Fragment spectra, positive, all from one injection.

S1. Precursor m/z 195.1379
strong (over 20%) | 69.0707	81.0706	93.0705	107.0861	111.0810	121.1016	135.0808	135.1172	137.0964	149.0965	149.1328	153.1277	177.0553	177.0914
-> Precursor loses C2H2O to 153.1277, CH2O2 to 149.1328, C2H6O to 149.0965, C2H4O2 to 135.1172. Low-mass fragments fit 149.1328 C11H17+, 135.1172 C10H15+, 121.1016 C9H13+, 107.0861 C8H11+, 93.0705 C7H9+, 81.0706 C6H9+, 69.0707 C5H9+. Observed at 11.6 min.

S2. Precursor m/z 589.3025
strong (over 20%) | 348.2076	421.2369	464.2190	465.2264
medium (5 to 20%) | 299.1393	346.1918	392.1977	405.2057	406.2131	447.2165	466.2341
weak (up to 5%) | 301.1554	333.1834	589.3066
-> Ion C33H41N4O6+, likely [M+H]+ of C33H40N4O6; structure open. Observed at 11.7 min.
Chance of each structure for C33H40N4O6 [M+H]+: CC=C1C(=CC2=NC(=Cc3[nH]c(CC4NC(=O)C(CC)=C4C)c(C)c3CCC(=O)O)C(CCC(=O)O)=C2C)NC(=O)C1C (in silico), p=0.13; something else, p=0.87
Peaks: 299.1393 C17H19N2O3+; 301.1554 C17H21N2O3+; 346.1918 C22H24N3O+; 348.2076 C22H26N3O+; 392.1977 C23H26N3O3+; 406.2131 C24H28N3O3+; 447.2165 C28H31O5+; 464.2190 C26H30N3O5+; 465.2264 C28H33O6+; 466.2341 C26H32N3O5+; 589.3066 C33H41N4O6+ (precursor)

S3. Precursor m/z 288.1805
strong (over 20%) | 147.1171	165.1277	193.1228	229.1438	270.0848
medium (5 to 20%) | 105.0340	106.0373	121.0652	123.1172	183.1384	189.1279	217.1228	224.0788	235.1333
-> Tentative composition C14H26NO5+. Observed at 11.7 min.
Peaks: 105.0340 C7H5O+; 121.0652 C8H9O+; 123.1172 C9H15+; 147.1171 C11H15+; 165.1277 C11H17O+; 183.1384 C11H19O2+; 189.1279 C13H17O+; 193.1228 C12H17O2+; 217.1228 C14H17O2+; 229.1438 C12H21O4+; 235.1333 C14H19O3+

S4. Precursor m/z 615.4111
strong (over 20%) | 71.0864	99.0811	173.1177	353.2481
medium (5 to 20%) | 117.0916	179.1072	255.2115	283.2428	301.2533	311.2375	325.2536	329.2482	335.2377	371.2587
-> Low-mass fragments fit 71.0864 C5H11+. Observed at 11.6 min.

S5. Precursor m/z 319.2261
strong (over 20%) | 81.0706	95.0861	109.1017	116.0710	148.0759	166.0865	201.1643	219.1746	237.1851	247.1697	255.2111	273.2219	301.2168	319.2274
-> Precursor loses H2O to 301.2168, CH2O2 to 273.2219, CH2O2 + H2O to 255.2111. Low-mass fragments fit 116.0710 C5H10NO2+, 109.1017 C8H13+, 95.0861 C7H11+, 81.0706 C6H9+. Observed at 11.5 min.

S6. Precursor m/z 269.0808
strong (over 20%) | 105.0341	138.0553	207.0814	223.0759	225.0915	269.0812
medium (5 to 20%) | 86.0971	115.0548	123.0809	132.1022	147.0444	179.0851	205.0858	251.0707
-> Formula candidates: C8H17N2O6S+ (76% of fragment height). Precursor loses H2O to 251.0707, CO2 to 225.0915, CH2O2 to 223.0759. Low-mass fragments fit 115.0548 C9H7+, 86.0971 C5H12N+. Observed at 11.7 min.

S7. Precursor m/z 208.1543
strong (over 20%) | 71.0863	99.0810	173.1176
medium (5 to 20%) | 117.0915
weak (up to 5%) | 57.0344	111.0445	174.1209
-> [M+NH4]+ of C9H18O4; best candidate, uncertain: [(2R)-2,3-dihydroxypropyl] hexanoate, CCCCCC(=O)OCC(O)CO. Likely class: Glycerolipids. Observed at 11.6 min.
Chance of each structure for C9H18O4 [M+NH4]+: [(2R)-2,3-dihydroxypropyl] hexanoate, CCCCCC(=O)OCC(O)CO, p=0.53; something else, p=0.47
Peaks: 71.0863 C5H11+; 99.0810 C6H11O+; 117.0915 C6H13O2+; 173.1176 C9H17O3+

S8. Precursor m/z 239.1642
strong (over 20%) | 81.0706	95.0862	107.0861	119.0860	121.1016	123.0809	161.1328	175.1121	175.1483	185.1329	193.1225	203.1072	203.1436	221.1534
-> Ion formula C14H23O3+; adduct and structure open. Observed at 11.7 min.
Peaks: 81.0706 C6H9+; 95.0862 C7H11+; 107.0861 C8H11+; 119.0860 C9H11+; 121.1016 C9H13+; 123.0809 C8H11O+; 161.1328 C12H17+; 175.1121 C12H15O+; 175.1483 C13H19+; 185.1329 C14H17+; 193.1225 C12H17O2+; 203.1436 C14H19O+; 221.1534 C14H21O2+

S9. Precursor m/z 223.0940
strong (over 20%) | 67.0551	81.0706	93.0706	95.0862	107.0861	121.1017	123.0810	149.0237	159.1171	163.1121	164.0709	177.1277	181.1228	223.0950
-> Low-mass fragments fit 121.1017 C9H13+, 107.0861 C8H11+, 95.0862 C7H11+, 93.0706 C7H9+, 81.0706 C6H9+, 67.0551 C5H7+. Observed at 11.6 min.

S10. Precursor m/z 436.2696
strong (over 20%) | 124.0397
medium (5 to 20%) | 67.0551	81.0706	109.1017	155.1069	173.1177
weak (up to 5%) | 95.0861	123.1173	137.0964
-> Tentative composition C24H38NO6+. Another ion of the same compound would help confirm this. Observed at 11.6 min.
Peaks: 67.0551 C5H7+; 81.0706 C6H9+; 109.1017 C8H13+; 124.0397 C6H6NO2+; 155.1069 C9H15O2+; 173.1177 C9H17O3+

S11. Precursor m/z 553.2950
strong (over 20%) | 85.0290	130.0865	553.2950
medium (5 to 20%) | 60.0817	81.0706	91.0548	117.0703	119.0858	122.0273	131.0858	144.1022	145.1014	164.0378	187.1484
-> Low-mass fragments fit 145.1014 C11H13+, 131.0858 C10H11+, 119.0858 C9H11+, 117.0703 C9H9+, 91.0548 C7H7+, 85.0290 C4H5O2+, 81.0706 C6H9+, 60.0817 C3H10N+. Observed at 11.6 min.

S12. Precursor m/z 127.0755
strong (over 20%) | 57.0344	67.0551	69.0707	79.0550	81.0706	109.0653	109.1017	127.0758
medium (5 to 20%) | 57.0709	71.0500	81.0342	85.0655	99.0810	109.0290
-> Ion C7H11O2+, likely [M+H]+ of C7H10O2; structure open. Observed at 11.5 min.
Peaks: 57.0344 C3H5O+; 57.0709 C4H9+; 67.0551 C5H7+; 69.0707 C5H9+; 71.0500 C4H7O+; 79.0550 C6H7+; 81.0342 C5H5O+; 81.0706 C6H9+; 85.0655 C5H9O+; 99.0810 C6H11O+; 109.0653 C7H9O+; 127.0758 C7H11O2+ (precursor)

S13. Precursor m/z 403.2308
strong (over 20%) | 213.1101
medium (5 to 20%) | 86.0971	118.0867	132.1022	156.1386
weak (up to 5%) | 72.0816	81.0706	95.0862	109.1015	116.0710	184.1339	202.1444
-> Low-mass fragments fit 118.0867 C5H12NO2+, 86.0971 C5H12N+. Observed at 11.6 min.

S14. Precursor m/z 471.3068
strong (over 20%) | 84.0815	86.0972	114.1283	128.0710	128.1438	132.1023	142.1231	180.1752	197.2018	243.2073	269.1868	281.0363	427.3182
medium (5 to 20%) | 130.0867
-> Formula candidates: C24H43N2O7+ (96% of fragment height). Precursor loses CO2 to 427.3182. Low-mass fragments fit 128.1438 C8H18N+, 114.1283 C7H16N+, 86.0972 C5H12N+, 84.0815 C5H10N+. Observed at 11.8 min.

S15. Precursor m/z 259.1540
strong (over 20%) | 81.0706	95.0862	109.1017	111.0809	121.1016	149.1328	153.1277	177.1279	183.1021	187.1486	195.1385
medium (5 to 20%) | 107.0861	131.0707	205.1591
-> Tentative composition C13H23O5+. Observed at 11.7 min.
Peaks: 81.0706 C6H9+; 95.0862 C7H11+; 107.0861 C8H11+; 109.1017 C8H13+; 111.0809 C7H11O+; 121.1016 C9H13+; 131.0707 C6H11O3+; 149.1328 C11H17+; 153.1277 C10H17O+; 177.1279 C12H17O+; 183.1021 C10H15O3+; 195.1385 C12H19O2+

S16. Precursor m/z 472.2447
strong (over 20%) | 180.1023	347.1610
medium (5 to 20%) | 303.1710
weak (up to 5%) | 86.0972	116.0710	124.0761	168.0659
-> Formula candidates: C25H34N3O6+ (97% of fragment height). Observed at 11.6 min.

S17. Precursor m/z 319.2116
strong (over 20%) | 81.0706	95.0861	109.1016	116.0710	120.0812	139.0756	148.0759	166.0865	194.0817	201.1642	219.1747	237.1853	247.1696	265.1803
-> Precursor loses 3 H2O to 265.1803. Low-mass fragments fit 120.0812 C8H10N+, 116.0710 C5H10NO2+, 109.1016 C8H13+, 95.0861 C7H11+, 81.0706 C6H9+. Observed at 11.5 min.

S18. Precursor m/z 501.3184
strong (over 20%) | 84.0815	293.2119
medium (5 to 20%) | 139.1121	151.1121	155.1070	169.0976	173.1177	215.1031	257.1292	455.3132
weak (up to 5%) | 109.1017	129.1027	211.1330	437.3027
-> Tentative composition C25H45N2O8+. Another ion of the same compound would help confirm this. Observed at 11.5 min.
Peaks: 84.0815 C5H10N+; 129.1027 C6H13N2O+; 139.1121 C9H15O+; 151.1121 C10H15O+; 155.1070 C9H15O2+; 169.0976 C8H13N2O2+; 173.1177 C9H17O3+; 211.1330 C12H19O3+; 215.1031 C9H15N2O4+; 257.1292 C15H17N2O2+; 293.2119 C18H29O3+; 437.3027 C24H41N2O5+; 455.3132 C24H43N2O6+

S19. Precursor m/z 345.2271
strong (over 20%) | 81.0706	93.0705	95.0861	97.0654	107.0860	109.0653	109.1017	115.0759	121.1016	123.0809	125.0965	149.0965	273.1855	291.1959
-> Precursor loses 3 H2O to 291.1959. Low-mass fragments fit 121.1016 C9H13+, 109.1017 C8H13+, 107.0860 C8H11+, 95.0861 C7H11+, 93.0705 C7H9+, 81.0706 C6H9+. Observed at 11.6 min.

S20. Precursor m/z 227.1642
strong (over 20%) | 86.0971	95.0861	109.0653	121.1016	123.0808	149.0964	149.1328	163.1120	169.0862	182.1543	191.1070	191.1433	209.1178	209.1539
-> Precursor loses H2O to 209.1539, 2 H2O to 191.1433. Low-mass fragments fit 149.1328 C11H17+, 121.1016 C9H13+, 95.0861 C7H11+. Observed at 11.7 min.

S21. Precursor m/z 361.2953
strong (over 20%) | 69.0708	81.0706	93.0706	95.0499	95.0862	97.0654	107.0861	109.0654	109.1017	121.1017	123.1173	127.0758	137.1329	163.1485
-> Low-mass fragments fit 137.1329 C10H17+, 123.1173 C9H15+, 121.1017 C9H13+, 109.1017 C8H13+, 107.0861 C8H11+, 95.0862 C7H11+, 95.0499 C6H7O+, 93.0706 C7H9+, 81.0706 C6H9+, 69.0708 C5H9+. Observed at 11.7 min.

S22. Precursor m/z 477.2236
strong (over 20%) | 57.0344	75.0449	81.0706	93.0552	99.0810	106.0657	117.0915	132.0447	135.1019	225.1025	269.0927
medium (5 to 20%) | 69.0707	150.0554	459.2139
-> Ion C24H33N2O8+, likely [M+H]+ of C24H32N2O8; structure open. Likely class: Benzene and substituted derivatives. Observed at 11.7 min.
Peaks: 57.0344 C3H5O+; 69.0707 C5H9+; 75.0449 C3H7O2+; 81.0706 C6H9+; 93.0552 C3H9O3+; 99.0810 C6H11O+; 106.0657 C7H8N+; 117.0915 C6H13O2+; 132.0447 C8H6NO+; 135.1019 C6H15O3+; 150.0554 C8H8NO2+; 225.1025 C14H13N2O+; 269.0927 C15H13N2O3+; 459.2139 C24H31N2O7+

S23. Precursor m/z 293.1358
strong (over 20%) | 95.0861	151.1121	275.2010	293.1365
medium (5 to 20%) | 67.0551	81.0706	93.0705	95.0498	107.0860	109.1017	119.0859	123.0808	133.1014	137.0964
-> Ion C14H22NaO5+, likely [M+Na]+ of C14H22O5; structure open. Observed at 11.7 min.
Peaks: 67.0551 C5H7+; 81.0706 C6H9+; 93.0705 C7H9+; 95.0498 C6H7O+; 95.0861 C7H11+; 107.0860 C8H11+; 109.1017 C8H13+; 119.0859 C9H11+; 123.0808 C8H11O+; 133.1014 C10H13+; 137.0964 C9H13O+; 151.1121 C10H15O+; 293.1365 C14H22NaO5+ (precursor)

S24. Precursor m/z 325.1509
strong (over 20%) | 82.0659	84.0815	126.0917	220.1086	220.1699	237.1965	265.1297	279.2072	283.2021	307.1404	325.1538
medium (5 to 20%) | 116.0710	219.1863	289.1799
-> Ion C14H21N4O5+, likely [M+H]+ of C14H20N4O5; structure open. Observed at 11.5 min.
Peaks: 82.0659 C5H8N+; 84.0815 C5H10N+; 116.0710 C5H10NO2+; 126.0917 C7H12NO+; 220.1086 C11H14N3O2+; 220.1699 C12H20N4+•; 265.1297 C12H17N4O3+; 307.1404 C14H19N4O4+; 325.1538 C14H21N4O5+ (precursor)

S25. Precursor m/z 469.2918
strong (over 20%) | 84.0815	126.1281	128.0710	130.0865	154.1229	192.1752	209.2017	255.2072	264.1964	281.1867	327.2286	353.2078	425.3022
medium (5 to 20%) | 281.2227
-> Tentative composition C24H41N2O7+. Observed at 11.6 min.
Peaks: 84.0815 C5H10N+; 126.1281 C8H16N+; 128.0710 C6H10NO2+; 130.0865 C6H12NO2+; 154.1229 C9H16NO+; 192.1752 C13H22N+; 209.2017 C13H25N2+; 255.2072 C14H27N2O2+; 264.1964 C16H26NO2+; 281.1867 C15H25N2O3+; 281.2227 C16H29N2O2+; 327.2286 C17H31N2O4+; 353.2078 C18H29N2O5+; 425.3022 C23H41N2O5+

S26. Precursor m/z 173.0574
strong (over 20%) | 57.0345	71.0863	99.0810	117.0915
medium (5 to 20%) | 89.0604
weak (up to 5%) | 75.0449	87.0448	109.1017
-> Tentative composition C9H10NaO2+. Another ion of the same compound would help confirm this. Some main peaks are unassigned, so the spectrum may be mixed. Observed at 11.6 min.

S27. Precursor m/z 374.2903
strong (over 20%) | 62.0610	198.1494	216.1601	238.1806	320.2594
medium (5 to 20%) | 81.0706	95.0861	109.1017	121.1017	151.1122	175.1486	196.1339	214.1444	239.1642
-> Tentatively the lipid NAE 18:1;O3 (C20H39NO5, [M+H]+). Observed at 11.7 min.
Peaks: 62.0610 C2H8NO+; 81.0706 C6H9+; 95.0861 C7H11+; 109.1017 C8H13+; 121.1017 C9H13+; 151.1122 C10H15O+; 175.1486 C13H19+; 196.1339 C11H18NO2+; 198.1494 C11H20NO2+; 214.1444 C11H20NO3+; 216.1601 C11H22NO3+; 320.2594 C20H34NO2+

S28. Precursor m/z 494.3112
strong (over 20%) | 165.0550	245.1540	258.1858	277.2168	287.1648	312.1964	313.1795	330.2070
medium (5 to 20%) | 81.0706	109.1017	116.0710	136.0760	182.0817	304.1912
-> Ion C27H44NO7+, likely [M+H]+ of C27H43NO7; structure open. Observed at 11.6 min.
Peaks: 81.0706 C6H9+; 109.1017 C8H13+; 116.0710 C5H10NO2+; 136.0760 C8H10NO+; 165.0550 C9H9O3+; 182.0817 C9H12NO3+; 245.1540 C16H21O2+; 258.1858 C17H24NO+; 277.2168 C18H29O2+; 287.1648 C18H23O3+; 304.1912 C18H26NO3+; 312.1964 C17H28O5+•; 330.2070 C20H28NO3+

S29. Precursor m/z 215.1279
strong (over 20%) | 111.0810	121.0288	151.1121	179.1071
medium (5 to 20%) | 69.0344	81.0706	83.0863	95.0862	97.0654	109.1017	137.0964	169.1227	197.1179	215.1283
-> Ion C11H19O4+, likely [M+H]+ of C11H18O4; structure open. Observed at 11.7 min.
Peaks: 69.0344 C4H5O+; 81.0706 C6H9+; 83.0863 C6H11+; 95.0862 C7H11+; 97.0654 C6H9O+; 109.1017 C8H13+; 111.0810 C7H11O+; 137.0964 C9H13O+; 151.1121 C10H15O+; 169.1227 C10H17O2+; 179.1071 C11H15O2+; 197.1179 C11H17O3+; 215.1283 C11H19O4+ (precursor)

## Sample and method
Sample origin: Mus musculus
Mass spectrometer: Q-Exactive
Study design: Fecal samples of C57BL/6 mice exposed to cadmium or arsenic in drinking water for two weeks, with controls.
Method: nanoLC Q-Exactive positive DDA
Medium: drinking water
Strain: C57BL/6
Time: 2 weeks exposure
Material: feces
Project: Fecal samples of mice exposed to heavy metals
